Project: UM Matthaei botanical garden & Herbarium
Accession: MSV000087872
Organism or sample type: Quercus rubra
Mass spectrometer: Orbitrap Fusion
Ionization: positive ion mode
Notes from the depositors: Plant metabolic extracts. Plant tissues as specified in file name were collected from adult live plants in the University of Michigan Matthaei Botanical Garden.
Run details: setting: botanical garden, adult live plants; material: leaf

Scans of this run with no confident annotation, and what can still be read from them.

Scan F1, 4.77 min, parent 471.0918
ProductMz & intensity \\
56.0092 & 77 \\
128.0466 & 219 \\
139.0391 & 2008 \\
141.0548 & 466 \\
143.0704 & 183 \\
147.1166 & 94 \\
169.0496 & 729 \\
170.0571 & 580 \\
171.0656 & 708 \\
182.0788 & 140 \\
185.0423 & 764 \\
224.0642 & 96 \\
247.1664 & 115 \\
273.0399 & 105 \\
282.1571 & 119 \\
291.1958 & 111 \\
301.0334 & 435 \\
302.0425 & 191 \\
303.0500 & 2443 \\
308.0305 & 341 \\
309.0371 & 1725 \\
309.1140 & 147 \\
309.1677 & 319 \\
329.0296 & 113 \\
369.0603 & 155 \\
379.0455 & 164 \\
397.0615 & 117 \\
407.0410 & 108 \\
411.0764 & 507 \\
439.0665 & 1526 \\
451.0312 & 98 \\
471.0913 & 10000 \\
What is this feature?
Ion formula probably C23H19O11+. (p = 0.83).
Peaks: 139.0391: C7H7O3+ | 141.0548: C7H9O3+ | 143.0704: C7H11O3+ | 169.0496: C8H9O4+ | 170.0571: C8H10O4+• | 171.0656: C8H11O4+ | 273.0399: C14H9O6+ | 301.0334: C15H9O7+ | 303.0500: C15H11O7+ | 309.1140: C19H17O4+ | 329.0296: C16H9O8+ | 369.0603: C19H13O8+ | 379.0455: C20H11O8+ | 407.0410: C21H11O9+ | 439.0665: C22H15O10+ | 471.0913: precursor

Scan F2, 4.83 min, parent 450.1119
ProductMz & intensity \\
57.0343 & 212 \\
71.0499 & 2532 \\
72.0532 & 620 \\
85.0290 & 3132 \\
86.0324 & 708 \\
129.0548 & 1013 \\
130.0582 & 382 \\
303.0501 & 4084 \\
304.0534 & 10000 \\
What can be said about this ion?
Neutral losses: C6H10O4 to 304.0534. By mass alone: 129.0548 C6H9O3+, 85.0290 C4H5O2+, 71.0499 C4H7O+. No formula scored well. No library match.

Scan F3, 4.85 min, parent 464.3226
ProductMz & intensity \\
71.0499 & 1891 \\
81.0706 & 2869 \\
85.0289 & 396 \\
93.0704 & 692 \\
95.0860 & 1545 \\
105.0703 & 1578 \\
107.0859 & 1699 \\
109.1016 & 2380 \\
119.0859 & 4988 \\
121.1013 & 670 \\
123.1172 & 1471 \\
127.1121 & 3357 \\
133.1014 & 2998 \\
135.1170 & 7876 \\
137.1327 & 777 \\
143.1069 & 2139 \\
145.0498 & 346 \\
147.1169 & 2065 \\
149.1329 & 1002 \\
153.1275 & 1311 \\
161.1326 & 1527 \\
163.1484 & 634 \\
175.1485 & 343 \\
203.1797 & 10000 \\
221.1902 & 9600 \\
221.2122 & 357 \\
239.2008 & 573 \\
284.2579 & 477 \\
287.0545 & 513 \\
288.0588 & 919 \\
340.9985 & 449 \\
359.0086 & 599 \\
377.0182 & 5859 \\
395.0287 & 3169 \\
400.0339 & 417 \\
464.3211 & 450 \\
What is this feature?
Likely formula C23H42O8 ([M+NH4]+, ion C23H46NO8+). A better scan would help confirm this. (p = 0.82).
Peaks: 71.0499: C4H7O+ | 81.0706: C6H9+ | 93.0704: C7H9+ | 95.0860: C7H11+ | 105.0703: C8H9+ | 107.0859: C8H11+ | 109.1016: C8H13+ | 119.0859: C9H11+ | 121.1013: C9H13+ | 123.1172: C9H15+ | 127.1121: C8H15O+ | 133.1014: C10H13+ | 135.1170: C10H15+ | 137.1327: C10H17+ | 143.1069: C8H15O2+ | 147.1169: C11H15+ | 149.1329: C11H17+ | 153.1275: C10H17O+ | 161.1326: C12H17+ | 163.1484: C12H19+ | 203.1797: C15H23+ | 221.1902: C15H25O+ | 239.2008: C15H27O2+ | 284.2579: C17H34NO2+ | 464.3211: precursor

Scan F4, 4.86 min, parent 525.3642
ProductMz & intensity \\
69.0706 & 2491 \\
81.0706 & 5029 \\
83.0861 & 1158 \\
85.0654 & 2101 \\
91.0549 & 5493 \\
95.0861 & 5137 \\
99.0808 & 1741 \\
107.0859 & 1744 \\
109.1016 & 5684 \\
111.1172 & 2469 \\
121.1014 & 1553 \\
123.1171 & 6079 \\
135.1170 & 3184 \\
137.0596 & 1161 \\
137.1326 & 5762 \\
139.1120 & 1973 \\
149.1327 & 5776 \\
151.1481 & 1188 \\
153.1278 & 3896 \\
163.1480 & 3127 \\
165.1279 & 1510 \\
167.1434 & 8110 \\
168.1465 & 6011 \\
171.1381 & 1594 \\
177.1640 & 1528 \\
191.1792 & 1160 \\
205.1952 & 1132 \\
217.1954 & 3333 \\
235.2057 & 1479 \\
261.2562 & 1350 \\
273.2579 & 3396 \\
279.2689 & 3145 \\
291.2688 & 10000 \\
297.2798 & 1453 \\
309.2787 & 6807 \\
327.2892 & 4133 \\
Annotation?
Likely formula C26H52O10 ([M+H]+, ion C26H53O10+). A better scan would help confirm this. (p = 0.75).
Peaks: 69.0706: C5H9+ | 81.0706: C6H9+ | 83.0861: C6H11+ | 85.0654: C5H9O+ | 91.0549: C7H7+ | 95.0861: C7H11+ | 99.0808: C6H11O+ | 107.0859: C8H11+ | 109.1016: C8H13+ | 111.1172: C8H15+ | 121.1014: C9H13+ | 123.1171: C9H15+ | 135.1170: C10H15+ | 137.0596: C8H9O2+ | 137.1326: C10H17+ | 139.1120: C9H15O+ | 149.1327: C11H17+ | 151.1481: C11H19+ | 153.1278: C10H17O+ | 163.1480: C12H19+ | 165.1279: C11H17O+ | 167.1434: C11H19O+ | 171.1381: C10H19O2+ | 177.1640: C13H21+ | 191.1792: C14H23+ | 205.1952: C15H25+ | 217.1954: C16H25+ | 235.2057: C16H27O+ | 273.2579: C20H33+ | 279.2689: C19H35O+ | 297.2798: C19H37O2+ | 327.2892: C20H39O3+

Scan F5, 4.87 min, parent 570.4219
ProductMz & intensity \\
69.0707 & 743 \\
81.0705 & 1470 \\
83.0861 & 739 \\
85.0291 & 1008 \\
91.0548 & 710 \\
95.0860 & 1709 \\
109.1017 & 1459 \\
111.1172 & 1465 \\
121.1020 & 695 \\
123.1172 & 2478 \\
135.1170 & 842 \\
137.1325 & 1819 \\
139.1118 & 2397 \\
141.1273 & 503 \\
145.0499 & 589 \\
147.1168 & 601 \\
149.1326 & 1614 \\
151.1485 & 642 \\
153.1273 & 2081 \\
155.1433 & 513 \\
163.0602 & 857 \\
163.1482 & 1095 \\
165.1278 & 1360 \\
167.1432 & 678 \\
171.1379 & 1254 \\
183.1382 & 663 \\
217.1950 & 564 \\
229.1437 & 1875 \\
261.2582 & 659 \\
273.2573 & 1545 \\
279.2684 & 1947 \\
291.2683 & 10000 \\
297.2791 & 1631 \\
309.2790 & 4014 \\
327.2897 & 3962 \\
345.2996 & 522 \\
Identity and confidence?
By mass alone: 167.1432 C11H19O+, 165.1278 C11H17O+, 163.1482 C12H19+, 155.1433 C10H19O+, 151.1485 C11H19+, 149.1326 C11H17+, 147.1168 C11H15+, 139.1118 C9H15O+, 137.1325 C10H17+, 135.1170 C10H15+, 123.1172 C9H15+, 121.1020 C9H13+, 111.1172 C8H15+, 109.1017 C8H13+, 95.0860 C7H11+, 91.0548 C7H7+, 85.0291 C4H5O2+, 83.0861 C6H11+, 81.0705 C6H9+, 69.0707 C5H9+. Formula candidates: C28H60NO10+ (score 0.34, explains 93%). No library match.

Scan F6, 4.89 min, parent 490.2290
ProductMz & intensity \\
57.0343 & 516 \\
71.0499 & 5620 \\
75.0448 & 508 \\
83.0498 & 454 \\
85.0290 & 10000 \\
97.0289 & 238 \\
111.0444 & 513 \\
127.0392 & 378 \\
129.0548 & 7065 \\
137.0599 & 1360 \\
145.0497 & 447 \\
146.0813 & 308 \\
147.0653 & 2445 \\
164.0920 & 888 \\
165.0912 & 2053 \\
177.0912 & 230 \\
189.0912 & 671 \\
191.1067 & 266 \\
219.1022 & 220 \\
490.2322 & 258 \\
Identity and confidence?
[M+NH4]+ of C22H32O11; a weak lead is Eugenol rutinoside, C=CCc1ccc(OC2OC(COC3OC(C)C(O)C(O)C3O)C(O)C(O)C2O)c(OC)c1 or something close to it. (p = 0.52).
Chance of each structure for C22H32O11 [M+NH4]+: Eugenol rutinoside, C=CCc1ccc(OC2OC(COC3OC(C)C(O)C(O)C3O)C(O)C(O)C2O)c(OC)c1: 35% | none of these: 65%
Peaks: 57.0343: C3H5O+ | 71.0499: C4H7O+ | 75.0448: C3H7O2+ | 83.0498: C5H7O+ | 85.0290: C4H5O2+ | 111.0444: C6H7O2+ | 129.0548: C6H9O3+ | 137.0599: C8H9O2+ | 145.0497: C6H9O4+ | 147.0653: C6H11O4+ | 164.0920: C6H14NO4+ | 165.0912: C10H13O2+ | 189.0912: C12H13O2+ | 490.2322: precursor

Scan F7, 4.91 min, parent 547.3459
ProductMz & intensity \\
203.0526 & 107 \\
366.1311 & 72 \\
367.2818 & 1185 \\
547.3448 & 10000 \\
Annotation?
Ion formula probably C26H52NaO10+. (p = 0.81).
Peaks: 203.0526: C6H12NaO6+ | 367.2818: C20H40NaO4+ | 547.3448: precursor

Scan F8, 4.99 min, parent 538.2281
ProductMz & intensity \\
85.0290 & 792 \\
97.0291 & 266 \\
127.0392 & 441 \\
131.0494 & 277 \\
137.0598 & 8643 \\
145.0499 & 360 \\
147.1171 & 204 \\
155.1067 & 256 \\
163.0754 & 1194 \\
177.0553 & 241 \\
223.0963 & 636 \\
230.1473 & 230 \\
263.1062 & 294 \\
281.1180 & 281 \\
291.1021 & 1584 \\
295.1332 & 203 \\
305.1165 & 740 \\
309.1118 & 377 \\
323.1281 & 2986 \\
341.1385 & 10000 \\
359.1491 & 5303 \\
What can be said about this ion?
[M+NH4]+ of C26H32O11; a weak lead is Matairesinoside, COc1cc(CC2COC(=O)C2Cc2ccc(OC3OC(CO)C(O)C(O)C3O)c(OC)c2)ccc1O or something close to it. Class: Lignan glycosides. (p = 0.53).
Chance of each structure for C26H32O11 [M+NH4]+: Matairesinoside, COc1cc(CC2COC(=O)C2Cc2ccc(OC3OC(CO)C(O)C(O)C3O)c(OC)c2)ccc1O: 53% | Styraxlignolide d, COc1cc(CC2C(=O)OCC2Cc2ccc(OC3OC(CO)C(O)C(O)C3O)c(OC)c2)ccc1O: 8% | none of these: 39%
Peaks: 85.0290: C4H5O2+ | 127.0392: C6H7O3+ | 137.0598: C8H9O2+ | 163.0754: C10H11O2+ | 223.0963: C12H15O4+ | 291.1021: C19H15O3+ | 341.1385: C20H21O5+ | 359.1491: C20H23O6+

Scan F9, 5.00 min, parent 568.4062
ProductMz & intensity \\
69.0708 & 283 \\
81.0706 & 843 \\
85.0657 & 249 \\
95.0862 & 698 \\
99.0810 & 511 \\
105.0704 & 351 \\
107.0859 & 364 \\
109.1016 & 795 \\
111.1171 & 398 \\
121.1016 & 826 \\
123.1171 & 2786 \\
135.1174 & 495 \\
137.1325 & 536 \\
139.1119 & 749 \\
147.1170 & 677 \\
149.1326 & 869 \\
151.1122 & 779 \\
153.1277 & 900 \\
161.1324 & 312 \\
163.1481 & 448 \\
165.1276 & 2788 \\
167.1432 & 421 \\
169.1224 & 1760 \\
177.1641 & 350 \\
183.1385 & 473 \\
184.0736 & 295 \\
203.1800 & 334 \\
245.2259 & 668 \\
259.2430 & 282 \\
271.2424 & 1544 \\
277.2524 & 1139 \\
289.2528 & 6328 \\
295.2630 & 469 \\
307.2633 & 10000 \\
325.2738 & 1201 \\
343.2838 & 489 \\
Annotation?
By mass alone: 165.1276 C11H17O+, 153.1277 C10H17O+, 151.1122 C10H15O+, 149.1326 C11H17+, 147.1170 C11H15+, 139.1119 C9H15O+, 137.1325 C10H17+, 123.1171 C9H15+, 121.1016 C9H13+, 109.1016 C8H13+, 99.0810 C6H11O+, 95.0862 C7H11+, 81.0706 C6H9+. Formula candidates: C28H58NO10+ (score 0.48, explains 95%). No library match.

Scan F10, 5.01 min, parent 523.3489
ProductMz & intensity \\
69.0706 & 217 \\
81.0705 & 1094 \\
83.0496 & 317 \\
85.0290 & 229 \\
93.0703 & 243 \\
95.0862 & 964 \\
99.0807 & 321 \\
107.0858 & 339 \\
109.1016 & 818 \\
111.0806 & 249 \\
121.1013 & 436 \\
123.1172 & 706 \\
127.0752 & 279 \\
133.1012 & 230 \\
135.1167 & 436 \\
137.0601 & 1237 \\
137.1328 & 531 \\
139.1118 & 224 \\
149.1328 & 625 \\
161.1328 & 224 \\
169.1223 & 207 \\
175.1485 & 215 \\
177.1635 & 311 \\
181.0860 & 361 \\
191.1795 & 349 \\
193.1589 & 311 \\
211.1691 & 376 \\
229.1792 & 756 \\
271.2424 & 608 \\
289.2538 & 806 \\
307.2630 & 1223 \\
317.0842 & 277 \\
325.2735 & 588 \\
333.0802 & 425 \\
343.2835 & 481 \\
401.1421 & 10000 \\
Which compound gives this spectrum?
By mass alone: 149.1328 C11H17+, 137.1328 C10H17+, 123.1172 C9H15+, 109.1016 C8H13+, 95.0862 C7H11+, 81.0705 C6H9+. No formula scored well. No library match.

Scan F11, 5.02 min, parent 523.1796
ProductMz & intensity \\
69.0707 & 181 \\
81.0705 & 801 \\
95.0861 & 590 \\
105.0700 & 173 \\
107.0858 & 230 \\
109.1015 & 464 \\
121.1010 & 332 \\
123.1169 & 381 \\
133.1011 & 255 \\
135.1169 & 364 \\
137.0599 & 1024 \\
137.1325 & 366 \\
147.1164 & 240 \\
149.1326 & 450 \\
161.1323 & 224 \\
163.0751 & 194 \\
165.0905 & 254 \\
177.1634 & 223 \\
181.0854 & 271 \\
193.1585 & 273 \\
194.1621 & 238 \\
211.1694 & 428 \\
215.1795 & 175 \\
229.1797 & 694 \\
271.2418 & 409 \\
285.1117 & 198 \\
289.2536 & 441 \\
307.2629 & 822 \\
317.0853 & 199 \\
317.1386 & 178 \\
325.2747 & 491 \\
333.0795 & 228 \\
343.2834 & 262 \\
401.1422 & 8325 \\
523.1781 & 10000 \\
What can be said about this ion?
Ion formula probably C23H32NaO12+. (p = 0.51).
Peaks: 81.0705: C6H9+ | 95.0861: C7H11+ | 109.1015: C8H13+ | 123.1169: C9H15+ | 135.1169: C10H15+ | 137.0599: C8H9O2+ | 137.1325: C10H17+ | 149.1326: C11H17+ | 211.1694: C13H23O2+ | 229.1797: C13H25O3+ | 401.1422: C16H26NaO10+ | 523.1781: precursor

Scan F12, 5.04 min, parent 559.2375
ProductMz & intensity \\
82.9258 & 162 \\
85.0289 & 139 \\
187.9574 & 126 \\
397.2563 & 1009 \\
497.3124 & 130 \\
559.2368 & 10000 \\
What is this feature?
The ion is C26H39O13+. A better scan would help confirm this.

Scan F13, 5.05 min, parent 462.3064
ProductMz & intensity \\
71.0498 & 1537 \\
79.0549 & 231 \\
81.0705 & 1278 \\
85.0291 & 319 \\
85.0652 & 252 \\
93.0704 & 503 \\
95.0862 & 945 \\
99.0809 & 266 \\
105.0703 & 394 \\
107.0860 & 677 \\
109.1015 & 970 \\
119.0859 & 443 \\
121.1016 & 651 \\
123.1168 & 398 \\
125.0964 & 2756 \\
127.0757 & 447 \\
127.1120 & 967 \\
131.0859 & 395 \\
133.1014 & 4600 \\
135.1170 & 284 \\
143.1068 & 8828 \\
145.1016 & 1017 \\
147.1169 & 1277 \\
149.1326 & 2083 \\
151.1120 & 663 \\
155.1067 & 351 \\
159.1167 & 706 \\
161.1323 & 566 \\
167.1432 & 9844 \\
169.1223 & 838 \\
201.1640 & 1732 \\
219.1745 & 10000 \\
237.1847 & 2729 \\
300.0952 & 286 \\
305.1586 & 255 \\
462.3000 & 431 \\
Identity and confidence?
Likely formula C23H40O8 ([M+NH4]+, ion C23H44NO8+). (p = 0.81).
Peaks: 71.0498: C4H7O+ | 81.0705: C6H9+ | 93.0704: C7H9+ | 95.0862: C7H11+ | 107.0860: C8H11+ | 109.1015: C8H13+ | 119.0859: C9H11+ | 121.1016: C9H13+ | 125.0964: C8H13O+ | 127.0757: C7H11O2+ | 127.1120: C8H15O+ | 133.1014: C10H13+ | 143.1068: C8H15O2+ | 145.1016: C11H13+ | 147.1169: C11H15+ | 149.1326: C11H17+ | 151.1120: C10H15O+ | 159.1167: C12H15+ | 161.1323: C12H17+ | 167.1432: C11H19O+ | 169.1223: C10H17O2+ | 201.1640: C15H21+ | 219.1745: C15H23O+ | 237.1847: C15H25O2+

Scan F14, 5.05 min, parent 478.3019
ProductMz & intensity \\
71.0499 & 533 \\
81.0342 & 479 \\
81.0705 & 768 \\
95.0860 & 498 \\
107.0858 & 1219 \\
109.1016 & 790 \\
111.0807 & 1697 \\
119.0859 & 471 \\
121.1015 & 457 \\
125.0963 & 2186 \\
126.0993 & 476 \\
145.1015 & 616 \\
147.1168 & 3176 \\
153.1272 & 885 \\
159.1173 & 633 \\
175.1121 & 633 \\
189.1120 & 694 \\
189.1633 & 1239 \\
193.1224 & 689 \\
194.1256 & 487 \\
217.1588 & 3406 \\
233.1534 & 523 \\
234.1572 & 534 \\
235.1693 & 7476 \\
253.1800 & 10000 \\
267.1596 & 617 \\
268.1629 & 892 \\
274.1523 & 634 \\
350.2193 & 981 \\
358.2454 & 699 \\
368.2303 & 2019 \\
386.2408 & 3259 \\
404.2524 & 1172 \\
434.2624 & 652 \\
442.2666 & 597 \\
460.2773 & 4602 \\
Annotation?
Ion formula probably C23H44NO9+. Another ion of the same compound would help confirm this. (p = 0.63).
Peaks: 71.0499: C4H7O+ | 81.0342: C5H5O+ | 81.0705: C6H9+ | 95.0860: C7H11+ | 107.0858: C8H11+ | 109.1016: C8H13+ | 111.0807: C7H11O+ | 119.0859: C9H11+ | 121.1015: C9H13+ | 125.0963: C8H13O+ | 145.1015: C11H13+ | 147.1168: C11H15+ | 153.1272: C10H17O+ | 159.1173: C12H15+ | 175.1121: C12H15O+ | 189.1120: C9H17O4+ | 189.1633: C14H21+ | 193.1224: C12H17O2+ | 217.1588: C15H21O+ | 233.1534: C15H21O2+ | 235.1693: C15H23O2+ | 253.1800: C15H25O3+ | 350.2193: C16H32NO7+ | 386.2408: C16H36NO9+

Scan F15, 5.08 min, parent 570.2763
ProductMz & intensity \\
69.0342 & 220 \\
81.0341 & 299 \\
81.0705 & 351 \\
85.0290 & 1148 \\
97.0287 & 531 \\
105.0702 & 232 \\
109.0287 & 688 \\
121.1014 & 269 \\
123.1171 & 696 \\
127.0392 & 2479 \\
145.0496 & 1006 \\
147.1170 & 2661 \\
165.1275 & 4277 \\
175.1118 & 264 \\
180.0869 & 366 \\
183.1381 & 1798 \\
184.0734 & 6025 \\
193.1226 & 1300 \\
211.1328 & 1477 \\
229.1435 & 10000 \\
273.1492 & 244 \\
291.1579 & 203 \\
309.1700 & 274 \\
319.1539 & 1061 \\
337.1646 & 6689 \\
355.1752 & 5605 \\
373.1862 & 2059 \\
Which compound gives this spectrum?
By mass alone: 147.1170 C11H15+, 127.0392 C6H7O3+, 123.1171 C9H15+, 109.0287 C6H5O2+, 97.0287 C5H5O2+, 85.0290 C4H5O2+. No formula scored well. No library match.
